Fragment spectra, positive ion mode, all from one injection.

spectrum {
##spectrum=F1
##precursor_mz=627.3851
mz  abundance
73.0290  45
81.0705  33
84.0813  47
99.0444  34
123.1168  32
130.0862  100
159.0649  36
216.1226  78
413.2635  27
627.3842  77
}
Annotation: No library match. Candidate ion formulas, none certain: C32H55N2O10+ (100% of fragment height). Under C32H55N2O10+: fragment formulas: 216.1226 C10H18NO4+, 159.0649 C7H11O4+, 130.0862 C6H12NO2+, 123.1168 C9H15+, 99.0444 C5H7O2+, 84.0813 C5H10N+, 81.0705 C6H9+, 73.0290 C3H5O2+. Eluted at 0.7 min. Energy setting: 40.

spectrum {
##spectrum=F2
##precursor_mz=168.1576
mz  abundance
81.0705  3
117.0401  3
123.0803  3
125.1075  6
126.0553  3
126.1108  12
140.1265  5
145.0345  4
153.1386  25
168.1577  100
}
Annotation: Ion formula C10H19N2+; adduct and structure open. The selected precursor is its M+1 isotope peak. Confidence 0.90. Eluted at 0.7 min. Energy setting: 40.

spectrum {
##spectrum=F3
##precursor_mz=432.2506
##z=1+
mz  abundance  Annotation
57.0707  10  C4H9+
71.0499  10  C4H7O+
83.0497  17  C5H7O+
101.0600  5  C5H9O2+
175.0152  80  C8H8KO2+
231.0775  7
275.0671  13
331.1297  78  C17H24KO4+
387.1922  100  C21H32KO4+
}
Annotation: Probably CAR 16:3, C23H39NO4, as [M+K]+. This ion alone may not settle the call. Confidence 0.77. Eluted at 0.7 min. Energy setting: 40.

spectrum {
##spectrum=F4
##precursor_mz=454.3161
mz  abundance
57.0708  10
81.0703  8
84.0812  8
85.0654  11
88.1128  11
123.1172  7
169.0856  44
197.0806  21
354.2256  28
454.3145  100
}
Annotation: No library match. No confident formula. By mass alone: 123.1172 C9H15+, 88.1128 C5H14N+, 85.0654 C5H9O+, 84.0812 C5H10N+, 81.0703 C6H9+, 57.0708 C4H9+. Eluted at 0.7 min. Energy setting: 40.

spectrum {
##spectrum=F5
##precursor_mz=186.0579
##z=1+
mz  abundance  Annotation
59.9412  4
72.0816  6  C4H10N+
75.9360  4
93.0577  12  C6H7N+•
98.0969  5  C6H12N+
106.0654  32  C7H8N+
115.9543  12
133.9648  4
168.0476  7  C8H10NOS+
186.0578  100  precursor
}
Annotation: Best ion formula, uncertain: C8H12NO2S+. This spectrum alone may not be enough to confirm it. Confidence 0.76. Eluted at 0.7 min. Energy setting: 40.

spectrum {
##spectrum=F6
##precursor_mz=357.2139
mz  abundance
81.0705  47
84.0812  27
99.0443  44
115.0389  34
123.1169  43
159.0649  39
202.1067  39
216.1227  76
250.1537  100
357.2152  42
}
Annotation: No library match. No confident formula. By mass alone: 123.1169 C9H15+, 115.0389 C5H7O3+, 84.0812 C5H10N+, 81.0705 C6H9+. Eluted at 0.7 min. Energy setting: 40.

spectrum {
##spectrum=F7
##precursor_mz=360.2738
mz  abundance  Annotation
58.0660  37  C3H8N+
60.0816  9  C3H10N+
85.0290  63  C4H5O2+
91.0547  80  C7H7+
117.0700  7  C9H9+
119.0857  100  C9H11+
240.2681  9  C16H34N+
268.2991  16
360.2737  41  precursor
}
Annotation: Best ion formula, uncertain: C19H38NO5+. Confidence 0.66. The spectrum may be mixed. Eluted at 0.7 min. Energy setting: 40.

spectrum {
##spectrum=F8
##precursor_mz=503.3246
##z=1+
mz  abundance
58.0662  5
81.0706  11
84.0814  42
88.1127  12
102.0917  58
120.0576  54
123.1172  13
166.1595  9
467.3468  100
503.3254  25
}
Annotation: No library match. No confident formula. By mass alone: 166.1595 C11H20N+, 123.1172 C9H15+, 88.1127 C5H14N+, 84.0814 C5H10N+, 81.0706 C6H9+, 58.0662 C3H8N+. Eluted at 0.7 min. Energy setting: 40.

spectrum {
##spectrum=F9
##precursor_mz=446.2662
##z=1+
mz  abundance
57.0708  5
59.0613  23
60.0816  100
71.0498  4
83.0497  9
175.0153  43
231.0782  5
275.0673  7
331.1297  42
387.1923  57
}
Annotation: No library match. No confident formula. By mass alone: 83.0497 C5H7O+, 60.0816 C3H10N+, 59.0613 C2H7N2+, 57.0708 C4H9+. Eluted at 0.8 min. Energy setting: 40.

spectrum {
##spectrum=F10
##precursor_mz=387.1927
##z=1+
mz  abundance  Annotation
57.0708  13  C4H9+
71.0499  11  C4H7O+
83.0497  19  C5H7O+
101.0601  5  C5H9O2+
175.0153  88
231.0777  6  C12H11N2O3+
275.0671  9  C13H11N2O5+
331.1298  100  C17H19N2O5+
387.1924  27  precursor
}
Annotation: Best ion formula, uncertain: C21H27N2O5+. Confidence 0.75. Eluted at 0.7 min. Energy setting: 40.

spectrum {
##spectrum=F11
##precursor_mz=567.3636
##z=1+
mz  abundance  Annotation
81.0705  28  C6H9+
84.0814  100  C5H10N+
102.0918  18  C5H12NO+
123.1167  37  C9H15+
145.0494  27  C6H9O4+
166.1590  31  C11H20N+
202.1069  59  C9H16NO4+
284.1859  30  C15H26NO4+
485.2830  46
567.3663  41  precursor
}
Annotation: Likely formula C30H50N2O8 ([M+H]+, ion C30H51N2O8+). This scan alone may not settle the call. Confidence 0.83. Eluted at 0.7 min. Energy setting: 40.

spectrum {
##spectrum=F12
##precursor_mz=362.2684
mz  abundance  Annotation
58.0660  22  C3H8N+
85.0652  8  C5H9O+
88.1124  5  C5H14N+
91.0547  6  C7H7+
119.0854  5  C9H11+
161.0958  68  C11H13O+
205.1219  51  C13H17O2+
222.1483  7  C13H20NO2+
262.1791  29
362.2677  100  precursor
}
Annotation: Best ion formula, uncertain: C22H36NO3+. Confidence 0.66. Eluted at 0.7 min. Energy setting: 40.

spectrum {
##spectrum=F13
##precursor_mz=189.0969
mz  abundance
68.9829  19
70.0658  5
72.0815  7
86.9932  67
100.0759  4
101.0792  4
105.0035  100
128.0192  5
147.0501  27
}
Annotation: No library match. No confident formula. Neutral losses: C3H6 to 147.0501. Eluted at 0.7 min. Energy setting: 40.

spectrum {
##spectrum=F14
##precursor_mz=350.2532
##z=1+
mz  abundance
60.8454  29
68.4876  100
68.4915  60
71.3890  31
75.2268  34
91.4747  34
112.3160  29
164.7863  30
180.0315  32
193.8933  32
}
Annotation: Best ion formula, uncertain: C18H32N5O2+. This ion alone may not settle the call. Some main peaks are unassigned, so the spectrum may be mixed. Eluted at 0.7 min. Energy setting: 40.

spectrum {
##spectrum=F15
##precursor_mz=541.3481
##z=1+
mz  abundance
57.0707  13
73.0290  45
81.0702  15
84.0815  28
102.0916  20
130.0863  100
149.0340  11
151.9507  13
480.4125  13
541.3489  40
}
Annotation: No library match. Candidate ion formulas, none certain: C28H49N2O8+ (79% of fragment height). By mass alone: 84.0815 C5H10N+, 81.0702 C6H9+, 73.0290 C3H5O2+, 57.0707 C4H9+. Eluted at 0.8 min. Energy setting: 40.

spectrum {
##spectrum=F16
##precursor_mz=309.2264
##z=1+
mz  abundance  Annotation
59.0500  100  C3H7O+
94.9220  21
232.9464  19
273.8857  19
}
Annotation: [M+H]+ of C15H32O6; best candidate, uncertain: PPG (5), CC(O)COC(C)COC(C)COC(C)COC(C)CO. Confidence 0.69. The spectrum may be mixed. Eluted at 0.7 min. Energy setting: 40.
Structure candidates for C15H32O6 [M+H]+, most likely first: 0.69 PPG (5), CC(O)COC(C)COC(C)COC(C)COC(C)CO; 0.31 not listed

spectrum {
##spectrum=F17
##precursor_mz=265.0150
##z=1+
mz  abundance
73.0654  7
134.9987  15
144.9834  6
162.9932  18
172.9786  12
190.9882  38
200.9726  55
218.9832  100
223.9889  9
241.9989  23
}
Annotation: Likely metal adduct ion. Confidence 0.66. Eluted at 0.7 min. Energy setting: 40.

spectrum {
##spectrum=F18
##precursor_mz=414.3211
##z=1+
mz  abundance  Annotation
57.0706  6  C4H9+
81.0704  18  C6H9+
84.0814  18  C5H10N+
85.0290  6  C4H5O2+
101.0236  8  C4H5O3+
102.0917  100  C5H12NO+
123.1170  14  C9H15+
145.0493  9  C6H9O4+
314.2313  15
414.3198  90  precursor
}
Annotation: Best ion formula, uncertain: C23H44NO5+. Confidence 0.50. Eluted at 0.7 min. Energy setting: 40.

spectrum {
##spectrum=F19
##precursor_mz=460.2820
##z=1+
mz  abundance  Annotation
74.0971  100  C4H12N+
119.0859  8  C9H11+
}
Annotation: A weak lead: CAR 18:3, C25H43NO4, [M+K]+. This ion alone may not settle the call. Confidence 0.65. Eluted at 0.8 min. Energy setting: 40.

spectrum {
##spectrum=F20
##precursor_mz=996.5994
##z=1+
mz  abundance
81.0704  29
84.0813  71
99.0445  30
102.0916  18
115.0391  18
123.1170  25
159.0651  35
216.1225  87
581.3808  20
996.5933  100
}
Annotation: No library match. No confident formula. By mass alone: 123.1170 C9H15+, 115.0391 C5H7O3+, 84.0813 C5H10N+, 81.0704 C6H9+. Eluted at 0.8 min. Energy setting: 40.

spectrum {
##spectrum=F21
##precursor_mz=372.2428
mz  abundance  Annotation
58.0657  4  C3H8N+
60.0816  3  C3H10N+
73.0290  3
81.0704  3  C6H9+
88.1124  9  C5H14N+
101.0601  2
102.1283  3  C6H16N+
133.0858  2
356.2114  30  C24H26N3+
372.2426  100  precursor
}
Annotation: [M]+ of C25H30N3, probably Gentian violet cation, CN(C)c1ccc(C(=C2C=CC(=[N+](C)C)C=C2)c2ccc(N(C)C)cc2)cc1. Class: Benzene and substituted derivatives. Confidence 0.83. Eluted at 0.7 min. Energy setting: 40.
Structure candidates, most likely first: 0.83 Gentian violet cation, CN(C)c1ccc(C(=C2C=CC(=[N+](C)C)C=C2)c2ccc(N(C)C)cc2)cc1 as [M]+; 0.06 methylrosaniline, CN(C)c1ccc(C(O)(c2ccc(N(C)C)cc2)c2ccc(N(C)C)cc2)cc1 as [M+H-H2O]+; 0.11 not listed

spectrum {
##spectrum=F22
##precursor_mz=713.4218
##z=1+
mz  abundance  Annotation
81.0705  32  C6H9+
84.0813  65  C5H10N+
99.0444  49  C5H7O2+
102.0916  23  C5H12NO+
115.0391  28  C5H7O3+
123.1169  32  C9H15+
159.0649  47  C7H11O4+
216.1226  100  C10H18NO4+
298.2005  32  C16H28NO4+
713.4206  44  precursor
}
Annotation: Best ion formula, uncertain: C36H61N2O12+. Confidence 0.67. Eluted at 0.7 min. Energy setting: 40.

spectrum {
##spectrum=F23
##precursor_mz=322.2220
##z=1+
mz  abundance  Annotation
55.0551  25  C4H7+
83.0498  24  C5H7O+
89.0604  17  C4H9O2+
111.0443  50  C6H7O2+
115.0756  38  C6H11O2+
129.0547  16  C6H9O3+
143.0700  18  C7H11O3+
145.1221  17  C8H17O2+
155.0702  30  C8H11O3+
187.0961  100
}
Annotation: Ion formula C15H32NO6+; adduct and structure open. Confidence 1.00. Eluted at 0.7 min. Energy setting: 40.

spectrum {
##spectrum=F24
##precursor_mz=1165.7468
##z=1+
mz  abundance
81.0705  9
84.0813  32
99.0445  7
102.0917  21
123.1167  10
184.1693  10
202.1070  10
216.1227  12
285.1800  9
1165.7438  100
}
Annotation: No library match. No confident formula. By mass alone: 123.1167 C9H15+, 84.0813 C5H10N+, 81.0705 C6H9+. Eluted at 0.7 min. Energy setting: 40.

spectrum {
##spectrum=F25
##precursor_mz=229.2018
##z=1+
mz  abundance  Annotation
67.0549  6  C5H7+
70.0658  7  C4H8N+
81.0704  6  C6H9+
95.0861  8  C7H11+
112.1123  5  C7H14N+
113.0712  41  C5H9N2O+
155.1176  71  C8H15N2O+
176.1515  5
212.1752  16  C11H22N3O+
229.2018  100  precursor
}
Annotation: Likely formula C11H24N4O ([M+H]+, ion C11H25N4O+). This scan alone may not settle the call. Confidence 0.86. Eluted at 0.7 min. Energy setting: 40.
Structure candidates for C11H24N4O [M+H]+, most likely first: 0.14 NCCCNCCCCN1CCCNC1=O (in silico); 0.03 N-(3-aminopropyl)-N'-(3-isocyanatopropyl)butane-1,4-diamine, NCCCNCCCCNCCCN=C=O; 0.83 not listed

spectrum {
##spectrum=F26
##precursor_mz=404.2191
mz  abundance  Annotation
60.0815  34  C3H10N+
68.9854  46
87.0446  37  C4H7O2+
88.1081  17
88.1124  84  C5H14N+
91.0547  25  C7H7+
100.0700  19
100.0758  100  C5H10NO+
102.1279  17  C6H16N+
338.1179  18
}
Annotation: Best ion formula, uncertain: C21H30N3O5+. This ion alone may not settle the call. Confidence 0.66. Eluted at 0.8 min. Energy setting: 40.

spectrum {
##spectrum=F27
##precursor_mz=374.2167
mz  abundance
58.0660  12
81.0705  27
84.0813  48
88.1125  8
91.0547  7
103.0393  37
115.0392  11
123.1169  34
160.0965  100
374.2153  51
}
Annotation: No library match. Candidate ion formulas, none certain: C18H32NO7+ (94% of fragment height). Under C18H32NO7+: fragment formulas: 160.0965 C7H14NO3+, 123.1169 C9H15+, 115.0392 C5H7O3+, 103.0393 C4H7O3+, 91.0547 C7H7+, 81.0705 C6H9+. Eluted at 0.7 min. Energy setting: 40.

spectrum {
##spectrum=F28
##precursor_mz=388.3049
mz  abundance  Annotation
60.0816  10  C3H10N+
85.0289  100  C4H5O2+
91.0547  6  C7H7+
175.0151  10
176.0187  6
332.1331  16
388.3048  72  precursor
}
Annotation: Probably CAR 14:0;O, C21H41NO5, as [M+H]+. Confidence 0.70. The spectrum may be mixed. Eluted at 0.8 min. Energy setting: 40.

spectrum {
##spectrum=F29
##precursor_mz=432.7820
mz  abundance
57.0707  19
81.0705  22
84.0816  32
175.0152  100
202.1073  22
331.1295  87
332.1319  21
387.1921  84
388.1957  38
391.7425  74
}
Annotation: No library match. No confident formula. By mass alone: 84.0816 C5H10N+, 81.0705 C6H9+, 57.0707 C4H9+. The spectrum may be mixed. Eluted at 0.8 min. Energy setting: 40.

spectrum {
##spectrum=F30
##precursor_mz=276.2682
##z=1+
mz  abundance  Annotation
58.0659  35  C3H8N+
61.0116  24
91.0548  99  C7H7+
95.0858  22  C7H11+
97.1014  23  C7H13+
163.1478  41  C12H19+
181.1588  32
184.2062  25  C12H26N+
259.1728  99
276.2690  100  precursor
}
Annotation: Best ion formula, uncertain: C19H34N+. Confidence 0.51. The spectrum may be mixed. Eluted at 0.7 min. Energy setting: 40.

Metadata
Source: Mus musculus
Acquired on: Thermo Q Exactive Plus Orbitrap
Sample metadata: material: heart; method: positive ion mode, reversed phase C18; genotype: Fgf21 floxed control (wild type); time: 3 days post-surgery; treatment: transverse aortic constriction; timepoint: 3 Days
Title: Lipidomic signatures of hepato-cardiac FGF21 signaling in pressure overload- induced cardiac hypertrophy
